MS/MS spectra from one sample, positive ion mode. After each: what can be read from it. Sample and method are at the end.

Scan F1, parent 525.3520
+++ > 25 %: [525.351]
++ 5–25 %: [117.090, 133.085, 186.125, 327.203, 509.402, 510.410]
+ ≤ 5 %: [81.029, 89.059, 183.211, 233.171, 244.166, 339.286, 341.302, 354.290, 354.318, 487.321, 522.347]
Ion formula probably C31H50NaO5+. Another ion of the same compound would help confirm this. Elutes at 6.6 min.

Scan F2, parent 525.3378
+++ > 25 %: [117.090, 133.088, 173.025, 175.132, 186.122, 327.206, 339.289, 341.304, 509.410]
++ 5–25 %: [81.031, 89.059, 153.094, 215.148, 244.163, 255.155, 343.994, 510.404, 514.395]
By mass alone: 89.059 C4H9O2+. Often a marker: 89.059 (polyethylene glycol unit); isomers are possible. Elutes at 6.7 min.

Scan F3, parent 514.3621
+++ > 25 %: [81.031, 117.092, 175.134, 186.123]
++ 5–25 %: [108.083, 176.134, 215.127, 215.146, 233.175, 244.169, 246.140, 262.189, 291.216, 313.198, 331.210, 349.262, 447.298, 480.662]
By mass alone: 117.092 C6H13O2+. Elutes at 6.6 min.

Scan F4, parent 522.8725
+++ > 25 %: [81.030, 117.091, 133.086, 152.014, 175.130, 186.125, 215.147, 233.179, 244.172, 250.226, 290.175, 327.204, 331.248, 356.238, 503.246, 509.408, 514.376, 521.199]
No confident match or formula. Elutes at 6.6 min.

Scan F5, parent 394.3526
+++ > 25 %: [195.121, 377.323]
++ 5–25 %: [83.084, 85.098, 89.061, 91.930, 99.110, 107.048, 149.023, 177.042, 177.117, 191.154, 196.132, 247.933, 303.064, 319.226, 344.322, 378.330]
Ion formula C21H48NO5+; adduct and structure open. This scan alone may not settle the call. Elutes at 6.6 min.

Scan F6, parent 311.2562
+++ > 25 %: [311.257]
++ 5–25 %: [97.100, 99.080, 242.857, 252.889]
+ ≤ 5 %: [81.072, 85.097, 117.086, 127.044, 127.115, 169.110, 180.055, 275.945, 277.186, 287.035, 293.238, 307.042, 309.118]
Ion formula probably C19H35O3+. This scan alone may not settle the call. Elutes at 6.7 min.

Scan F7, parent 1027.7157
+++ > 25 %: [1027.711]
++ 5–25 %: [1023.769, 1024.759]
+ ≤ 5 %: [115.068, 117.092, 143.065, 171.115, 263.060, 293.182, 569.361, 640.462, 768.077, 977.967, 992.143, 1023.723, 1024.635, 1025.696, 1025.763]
Ion formula probably C51H104NaO18+. Another ion of the same compound would help confirm this. Elutes at 6.6 min.

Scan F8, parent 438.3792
+++ > 25 %: [133.085, 239.150 [C10H23O6+ loss of C13H29N], 421.352 [C23H49O6+ loss of NH3], 422.357]
++ 5–25 %: [89.061, 99.078, 99.115, 174.970, 177.109, 210.032, 241.135, 241.154, 316.293, 401.287, 421.258, 429.256, 436.191, 438.379 [precursor]]
Ion formula probably C23H52NO6+. Confidence 0.57. Elutes at 6.6 min.
Candidates for C23H48O6 [M+NH4]+, with the chance of each: 2-[2-[2-[2-(2-tridecoxyethoxy)ethoxy]ethoxy]ethoxy]ethanol, CCCCCCCCCCCCCOCCOCCOCCOCCOCCO (0.12) | other (0.88)

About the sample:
Instrument: impact
Sample metadata: run type: blank; method: C18 reverse phase, ESI positive, Maxis Impact HD
Dataset: Malawi Legume Study
Tags: Stool, metabolomics
